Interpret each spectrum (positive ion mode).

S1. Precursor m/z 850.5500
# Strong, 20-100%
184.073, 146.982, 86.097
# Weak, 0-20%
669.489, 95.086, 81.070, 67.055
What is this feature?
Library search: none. No formula scored well. Fragments with one fitting formula: 95.086 C7H11+, 86.097 C5H12N+, 81.070 C6H9+. It comes off at 430 s.

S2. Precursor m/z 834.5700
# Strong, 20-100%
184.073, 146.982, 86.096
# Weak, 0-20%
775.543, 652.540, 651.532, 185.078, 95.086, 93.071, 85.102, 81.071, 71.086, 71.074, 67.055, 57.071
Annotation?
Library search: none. No formula scored well. Fragments with one fitting formula: 95.086 C7H11+, 86.096 C5H12N+, 81.071 C6H9+, 67.055 C5H7+. It comes off at 430 s.

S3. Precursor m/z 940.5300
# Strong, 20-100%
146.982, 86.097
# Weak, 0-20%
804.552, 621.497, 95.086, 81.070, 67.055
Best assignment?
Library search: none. No formula scored well. Fragments with one fitting formula: 95.086 C7H11+, 86.097 C5H12N+, 81.070 C6H9+. It comes off at 430 s.

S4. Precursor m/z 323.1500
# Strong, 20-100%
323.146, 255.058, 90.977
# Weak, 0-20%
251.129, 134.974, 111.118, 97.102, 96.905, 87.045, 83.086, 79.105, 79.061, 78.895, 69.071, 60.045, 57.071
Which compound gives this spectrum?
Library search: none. No formula scored well. Fragments with one fitting formula: 111.118 C8H15+, 97.102 C7H13+, 87.045 C4H7O2+, 83.086 C6H11+, 60.045 C2H6NO+, 57.071 C4H9+. It comes off at 431 s.

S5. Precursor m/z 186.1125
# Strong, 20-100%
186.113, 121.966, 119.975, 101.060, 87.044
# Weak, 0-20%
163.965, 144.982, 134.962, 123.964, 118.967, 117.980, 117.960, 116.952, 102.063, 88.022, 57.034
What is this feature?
Ion formula probably C9H16NO3+. (p = 0.63). It comes off at 432 s.

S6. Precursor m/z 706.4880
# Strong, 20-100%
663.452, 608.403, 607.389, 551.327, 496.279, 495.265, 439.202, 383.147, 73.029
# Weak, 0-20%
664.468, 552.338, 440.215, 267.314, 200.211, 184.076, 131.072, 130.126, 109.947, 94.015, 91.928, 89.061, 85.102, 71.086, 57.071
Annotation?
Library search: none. No formula scored well. Fragments with one fitting formula: 89.061 C4H9O2+, 85.102 C6H13+, 73.029 C3H5O2+, 71.086 C5H11+, 57.071 C4H9+. It comes off at 432 s.

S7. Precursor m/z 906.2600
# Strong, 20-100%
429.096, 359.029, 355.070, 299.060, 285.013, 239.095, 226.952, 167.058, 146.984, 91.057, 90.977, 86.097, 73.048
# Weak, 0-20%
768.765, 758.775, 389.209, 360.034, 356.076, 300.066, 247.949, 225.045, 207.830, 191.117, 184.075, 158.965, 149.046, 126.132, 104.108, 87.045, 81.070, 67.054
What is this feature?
Reads as siloxane background ion. (p = 0.95). It comes off at 432 s.

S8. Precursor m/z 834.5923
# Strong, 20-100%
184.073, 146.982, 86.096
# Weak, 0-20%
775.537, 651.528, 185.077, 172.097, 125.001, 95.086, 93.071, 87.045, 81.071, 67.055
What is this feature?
Ion formula probably C46H86NNaO8P+. This scan alone may not settle the call. (p = 0.73). It comes off at 433 s.

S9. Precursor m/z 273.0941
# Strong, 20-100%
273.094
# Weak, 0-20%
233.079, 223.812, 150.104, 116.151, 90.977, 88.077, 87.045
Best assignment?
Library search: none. No formula scored well. Fragments with one fitting formula: 87.045 C4H7O2+. It comes off at 433 s.

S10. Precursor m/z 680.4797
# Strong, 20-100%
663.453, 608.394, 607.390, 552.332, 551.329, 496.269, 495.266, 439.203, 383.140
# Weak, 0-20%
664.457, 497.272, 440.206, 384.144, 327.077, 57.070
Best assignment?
Likely Tris(2,4-di-tert-butylphenyl)phosphate, CC(C)(C)c1ccc(OP(=O)(Oc2ccc(C(C)(C)C)cc2C(C)(C)C)Oc2ccc(C(C)(C)C)cc2C(C)(C)C)c(C(C)(C)C)c1 (C42H63O4P, [M+NH4]+). Class: Organic phosphoric acids and derivatives. (p = 0.86). It comes off at 435 s.
Candidates for C42H63O4P [M+NH4]+, with the chance of each: Tris(2,4-di-tert-butylphenyl)phosphate, CC(C)(C)c1ccc(OP(=O)(Oc2ccc(C(C)(C)C)cc2C(C)(C)C)Oc2ccc(C(C)(C)C)cc2C(C)(C)C)c(C(C)(C)C)c1 0.86; something else 0.14

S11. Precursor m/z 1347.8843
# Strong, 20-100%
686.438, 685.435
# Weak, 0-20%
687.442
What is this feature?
The ion is C84H126NaO8P2+. This ion alone may not settle the call. Some main peaks are unassigned, so the spectrum may be mixed. It comes off at 435 s.

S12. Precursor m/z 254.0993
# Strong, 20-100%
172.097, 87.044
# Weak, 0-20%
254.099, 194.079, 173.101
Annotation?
Tentatively 2-[acetyl(2-acetyloxyethyl)amino]ethyl acetate, CC(=O)OCCN(CCOC(C)=O)C(C)=O (C10H17NO5, [M+Na]+). Class: Carboxylic acids and derivatives. (p = 0.65). It comes off at 436 s.
Candidates for C10H17NO5 [M+Na]+, with the chance of each: 2-[acetyl(2-acetyloxyethyl)amino]ethyl acetate, CC(=O)OCCN(CCOC(C)=O)C(C)=O 0.65; something else 0.35

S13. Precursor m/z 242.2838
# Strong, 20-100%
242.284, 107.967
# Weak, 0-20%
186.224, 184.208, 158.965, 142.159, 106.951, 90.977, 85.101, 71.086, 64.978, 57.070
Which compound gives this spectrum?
The ion is C16H36N+. It comes off at 436 s.

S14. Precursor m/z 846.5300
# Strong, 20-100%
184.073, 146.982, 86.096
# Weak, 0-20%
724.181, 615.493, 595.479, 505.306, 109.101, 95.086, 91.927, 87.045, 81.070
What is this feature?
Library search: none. No formula scored well. Fragments with one fitting formula: 109.101 C8H13+, 87.045 C4H7O2+, 86.096 C5H12N+, 81.070 C6H9+. It comes off at 437 s.

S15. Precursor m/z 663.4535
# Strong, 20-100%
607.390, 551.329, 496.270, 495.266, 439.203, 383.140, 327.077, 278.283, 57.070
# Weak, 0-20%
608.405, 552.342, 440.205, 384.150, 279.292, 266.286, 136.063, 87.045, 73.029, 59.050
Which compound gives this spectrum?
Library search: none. No formula scored well. Precursor loses C4H8 to 607.390. Fragments with one fitting formula: 87.045 C4H7O2+, 73.029 C3H5O2+, 57.070 C4H9+. It comes off at 438 s.

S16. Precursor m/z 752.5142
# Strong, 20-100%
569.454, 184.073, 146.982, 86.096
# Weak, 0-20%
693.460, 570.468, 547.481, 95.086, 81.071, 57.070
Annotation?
A weak lead: PC 32:2, C40H76NO8P, [M+Na]+. (p = 0.53). It comes off at 439 s.

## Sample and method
Species: Homo sapiens
Mass spectrometer: Q Exactive
Preparation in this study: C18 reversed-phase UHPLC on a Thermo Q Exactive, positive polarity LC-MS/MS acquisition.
Method: C18 RP-UHPLC, positive mode, Q Exactive
Material: blood plasma
Study: ONR HumanStudy
